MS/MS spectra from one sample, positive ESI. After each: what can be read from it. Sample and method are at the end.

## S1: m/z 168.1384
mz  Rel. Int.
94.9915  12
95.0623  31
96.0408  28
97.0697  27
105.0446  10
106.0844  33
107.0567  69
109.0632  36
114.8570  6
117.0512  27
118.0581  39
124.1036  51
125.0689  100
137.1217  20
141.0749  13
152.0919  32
Ion formula probably C10H18NO+. Some main peaks are unassigned, so the spectrum may be mixed. RT 9.4 min.

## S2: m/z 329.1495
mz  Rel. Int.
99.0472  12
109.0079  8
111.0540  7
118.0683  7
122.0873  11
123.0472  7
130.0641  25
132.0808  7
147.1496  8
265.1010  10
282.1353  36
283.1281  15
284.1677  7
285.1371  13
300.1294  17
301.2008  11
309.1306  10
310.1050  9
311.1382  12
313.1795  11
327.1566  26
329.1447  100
Ion formula probably C16H22N2NaO4+. Another ion of the same compound would help confirm this. RT 8.1 min.

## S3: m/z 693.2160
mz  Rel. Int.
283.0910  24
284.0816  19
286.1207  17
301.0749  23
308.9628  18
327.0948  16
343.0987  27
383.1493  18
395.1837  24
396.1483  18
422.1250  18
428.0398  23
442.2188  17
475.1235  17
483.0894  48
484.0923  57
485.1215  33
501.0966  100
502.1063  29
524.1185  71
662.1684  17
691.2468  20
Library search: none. Candidate ion formulas, none certain: C28H41N2O16S+ (96% of fragment height). Neutral losses: CH5N to 662.1684. RT 8.3 min.

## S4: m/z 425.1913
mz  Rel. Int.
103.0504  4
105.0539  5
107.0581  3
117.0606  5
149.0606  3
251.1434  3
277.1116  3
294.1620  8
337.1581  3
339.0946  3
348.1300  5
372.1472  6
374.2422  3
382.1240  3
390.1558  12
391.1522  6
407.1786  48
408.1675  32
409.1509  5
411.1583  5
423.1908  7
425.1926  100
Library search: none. Candidate ion formulas, none certain: C20H29N2O8+ (70% of fragment height). Under C20H29N2O8+: main product ions: 408.1675 C20H26NO8+, 407.1786 C20H27N2O7+, 391.1522 C19H23N2O7+, 390.1558 C20H24NO7+, 337.1581 C13H25N2O8+, 251.1434 C18H19O+, 149.0606 C9H9O2+, 107.0581 C6H7N2+, 105.0539 C4H9O3+, 103.0504 C3H7N2O2+. Neutral losses: H2O to 407.1786. RT 10.0 min.

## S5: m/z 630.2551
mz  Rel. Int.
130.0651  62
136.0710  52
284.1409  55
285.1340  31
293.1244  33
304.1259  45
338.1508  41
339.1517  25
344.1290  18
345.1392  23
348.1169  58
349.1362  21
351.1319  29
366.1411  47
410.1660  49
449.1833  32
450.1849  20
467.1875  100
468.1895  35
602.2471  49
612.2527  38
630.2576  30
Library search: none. No confident formula. Neutral losses: C6H12O6 to 450.1849. RT 9.4 min.

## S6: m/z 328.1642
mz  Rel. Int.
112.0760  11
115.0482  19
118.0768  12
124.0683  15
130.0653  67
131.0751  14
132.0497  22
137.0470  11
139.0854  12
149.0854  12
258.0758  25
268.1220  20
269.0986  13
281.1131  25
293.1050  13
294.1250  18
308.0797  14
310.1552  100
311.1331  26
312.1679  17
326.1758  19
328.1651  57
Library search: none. No confident formula. Small ions: 115.0482 C4H7N2O2+. RT 8.9 min.

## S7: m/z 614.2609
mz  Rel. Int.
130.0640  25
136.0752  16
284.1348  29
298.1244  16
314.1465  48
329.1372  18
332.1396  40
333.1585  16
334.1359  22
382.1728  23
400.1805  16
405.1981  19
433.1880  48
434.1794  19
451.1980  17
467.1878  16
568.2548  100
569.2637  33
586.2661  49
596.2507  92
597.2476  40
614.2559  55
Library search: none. Candidate ion formulas, none certain: C32H40NO11+ (100% of fragment height); C25H45NO14P+ (100% of fragment height). The first would be C32H39NO11 as [M+H]+. Under C32H40NO11+: peaks explained: 596.2507 C32H38NO10+, 586.2661 C31H40NO10+, 568.2548 C31H38NO9+, 451.1980 C23H31O9+, 434.1794 C22H28NO8+, 400.1805 C15H30NO11+, 382.1728 C15H28NO10+, 334.1359 C10H24NO11+, 333.1585 C26H21+, 332.1396 C25H18N+, 329.1372 C19H21O5+, 314.1465 C11H24NO9+, 284.1348 C10H22NO8+, 136.0752 C8H10NO+, 130.0640 C9H8N+. Neutral losses: H2O to 596.2507, CO to 586.2661, CH2O2 to 568.2548. RT 9.3 min.

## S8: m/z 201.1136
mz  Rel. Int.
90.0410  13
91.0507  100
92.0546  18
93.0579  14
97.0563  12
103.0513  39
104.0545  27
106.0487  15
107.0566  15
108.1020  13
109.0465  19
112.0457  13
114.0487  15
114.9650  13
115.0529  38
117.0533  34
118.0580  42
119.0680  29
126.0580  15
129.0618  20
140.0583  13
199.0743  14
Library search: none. No confident formula. RT 8.6 min.

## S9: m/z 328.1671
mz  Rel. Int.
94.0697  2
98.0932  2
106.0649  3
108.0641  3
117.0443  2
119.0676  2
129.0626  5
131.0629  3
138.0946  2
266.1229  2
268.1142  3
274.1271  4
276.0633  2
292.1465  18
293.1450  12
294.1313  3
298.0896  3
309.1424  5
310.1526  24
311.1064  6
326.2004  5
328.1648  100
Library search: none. No confident formula. Neutral losses: H2O to 310.1526, 2 H2O to 292.1465. Small ions: 108.0641 C3H10NO3+. RT 10.0 min.

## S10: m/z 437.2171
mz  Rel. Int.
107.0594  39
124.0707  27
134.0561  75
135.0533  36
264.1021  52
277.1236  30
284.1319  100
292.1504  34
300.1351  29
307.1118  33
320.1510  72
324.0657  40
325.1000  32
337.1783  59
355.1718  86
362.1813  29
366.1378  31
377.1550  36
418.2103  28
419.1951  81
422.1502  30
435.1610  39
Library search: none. No confident formula. Neutral losses: C2H5NO2 to 362.1813. RT 9.6 min.

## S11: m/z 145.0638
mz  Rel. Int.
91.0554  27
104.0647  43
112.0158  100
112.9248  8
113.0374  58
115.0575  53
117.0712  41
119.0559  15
Ion formula probably C10H9O+. Some main peaks are unassigned, so the spectrum may be mixed. RT 9.7 min.

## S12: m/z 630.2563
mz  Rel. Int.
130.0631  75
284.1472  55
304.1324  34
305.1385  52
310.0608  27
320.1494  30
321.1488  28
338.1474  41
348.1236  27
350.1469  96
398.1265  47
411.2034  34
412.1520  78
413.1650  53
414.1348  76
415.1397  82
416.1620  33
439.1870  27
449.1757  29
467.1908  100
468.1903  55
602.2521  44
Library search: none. Candidate ion formulas, none certain: C32H40NO12+ (100% of fragment height). RT 8.8 min.

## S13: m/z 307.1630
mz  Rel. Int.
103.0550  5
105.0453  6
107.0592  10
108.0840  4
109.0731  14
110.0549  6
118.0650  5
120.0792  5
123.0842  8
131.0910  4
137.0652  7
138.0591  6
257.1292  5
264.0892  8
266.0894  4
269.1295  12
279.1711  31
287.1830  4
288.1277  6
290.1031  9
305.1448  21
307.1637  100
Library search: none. No confident formula. Small ions: 118.0650 C8H8N+. RT 9.5 min.

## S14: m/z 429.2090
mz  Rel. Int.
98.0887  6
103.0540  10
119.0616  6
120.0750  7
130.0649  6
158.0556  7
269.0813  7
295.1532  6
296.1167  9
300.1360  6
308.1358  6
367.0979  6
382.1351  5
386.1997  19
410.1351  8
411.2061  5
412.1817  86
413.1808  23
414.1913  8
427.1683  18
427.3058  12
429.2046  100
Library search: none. Candidate ion formulas, none certain: C22H29N4O5+ (66% of fragment height). Neutral losses: NH3 to 412.1817, HNCO to 386.1997. RT 9.0 min.

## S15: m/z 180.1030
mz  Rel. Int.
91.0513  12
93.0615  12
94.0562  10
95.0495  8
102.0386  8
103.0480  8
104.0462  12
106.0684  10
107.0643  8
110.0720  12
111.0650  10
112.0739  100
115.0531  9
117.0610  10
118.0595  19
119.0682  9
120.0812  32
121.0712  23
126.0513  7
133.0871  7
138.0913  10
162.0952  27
Likely formula C10H13NO2 ([M+H]+, ion C10H14NO2+). (p = 0.82). RT 8.7 min.
Peaks:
  m/z 95.0495 C6H7O+ loss of C4H7NO
  m/z 112.0739 C6H10NO+ loss of C4H4O
  m/z 115.0531 C9H7+ loss of CH7NO2
  m/z 120.0812 C8H10N+ loss of C2H4O2
  m/z 138.0913 C8H12NO+ loss of C2H2O

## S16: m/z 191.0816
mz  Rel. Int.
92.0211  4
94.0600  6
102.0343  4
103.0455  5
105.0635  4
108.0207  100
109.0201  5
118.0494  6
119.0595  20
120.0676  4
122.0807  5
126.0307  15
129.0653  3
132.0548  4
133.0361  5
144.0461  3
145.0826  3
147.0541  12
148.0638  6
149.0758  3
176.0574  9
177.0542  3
Likely formula C10H10N2O2 ([M+H]+, ion C10H11N2O2+). (p = 0.77). RT 8.2 min.
Peaks:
  m/z 119.0595 C7H7N2+ loss of C3H4O2
  m/z 147.0541 C8H7N2O+ loss of C2H4O

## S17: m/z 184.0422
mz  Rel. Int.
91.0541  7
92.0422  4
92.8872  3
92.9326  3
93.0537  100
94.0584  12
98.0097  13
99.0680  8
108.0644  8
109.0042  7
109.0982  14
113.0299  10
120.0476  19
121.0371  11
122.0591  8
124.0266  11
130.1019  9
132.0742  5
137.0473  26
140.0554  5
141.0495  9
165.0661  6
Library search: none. No confident formula. Small ions: 108.0644 C3H10NO3+. RT 9.9 min.

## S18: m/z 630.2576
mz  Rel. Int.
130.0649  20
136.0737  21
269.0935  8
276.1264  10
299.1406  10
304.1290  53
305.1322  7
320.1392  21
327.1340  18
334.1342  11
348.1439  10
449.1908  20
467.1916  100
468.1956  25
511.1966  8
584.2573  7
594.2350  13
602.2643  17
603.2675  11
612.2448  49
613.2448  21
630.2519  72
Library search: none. Candidate ion formulas, none certain: C38H36N3O6+ (91% of fragment height). Neutral losses: H2O to 612.2448, CO to 602.2643, 2 H2O to 594.2350. RT 10.2 min.

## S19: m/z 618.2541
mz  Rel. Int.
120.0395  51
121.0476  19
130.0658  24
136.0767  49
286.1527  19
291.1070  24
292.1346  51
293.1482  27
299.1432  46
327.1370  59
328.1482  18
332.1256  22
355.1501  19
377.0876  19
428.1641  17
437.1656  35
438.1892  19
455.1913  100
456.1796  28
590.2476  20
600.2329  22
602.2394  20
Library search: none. Candidate ion formulas, none certain: C31H40NO12+ (92% of fragment height). Neutral losses: C6H12O6 to 438.1892. RT 9.8 min.

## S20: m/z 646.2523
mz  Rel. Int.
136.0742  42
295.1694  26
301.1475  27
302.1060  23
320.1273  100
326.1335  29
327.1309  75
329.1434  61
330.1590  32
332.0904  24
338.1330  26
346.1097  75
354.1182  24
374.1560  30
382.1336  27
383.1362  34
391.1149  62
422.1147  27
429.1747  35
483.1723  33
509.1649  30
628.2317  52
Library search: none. Candidate ion formulas, none certain: C32H40NO13+ (100% of fragment height). RT 8.0 min.

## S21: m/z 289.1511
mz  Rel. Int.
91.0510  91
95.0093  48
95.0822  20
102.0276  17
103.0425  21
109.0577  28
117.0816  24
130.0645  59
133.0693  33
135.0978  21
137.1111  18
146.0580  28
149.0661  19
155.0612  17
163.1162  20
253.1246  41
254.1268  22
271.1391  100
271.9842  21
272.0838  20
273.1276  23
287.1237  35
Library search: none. Candidate ion formulas, none certain: C11H21N4O5+ (55% of fragment height). Neutral losses: H2O to 271.1391. RT 9.6 min.

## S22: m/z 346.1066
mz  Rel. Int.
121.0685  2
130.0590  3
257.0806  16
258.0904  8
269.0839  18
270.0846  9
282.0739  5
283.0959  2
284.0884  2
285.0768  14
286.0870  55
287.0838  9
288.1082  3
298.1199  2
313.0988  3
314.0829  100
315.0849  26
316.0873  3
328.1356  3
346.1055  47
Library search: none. Candidate ion formulas, none certain: C21H16NO4+ (77% of fragment height). Under C21H16NO4+: assigned ions: 314.0829 C20H12NO3+, 286.0870 C19H12NO2+, 282.0739 C16H12NO4+, 258.0904 C18H12NO+, 257.0806 C15H13O4+. RT 9.8 min.

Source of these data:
Species: Bacteria (unidentified marine isolate)
Instrument: micrOTOF-Q II
Insecticidal activity class: C
Method: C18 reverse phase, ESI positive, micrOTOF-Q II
Extract: ethyl acetate
Material: bacterial culture extract
Medium: A1 liquid medium
Project: Dataset Creation from GNPS Molcular Networking
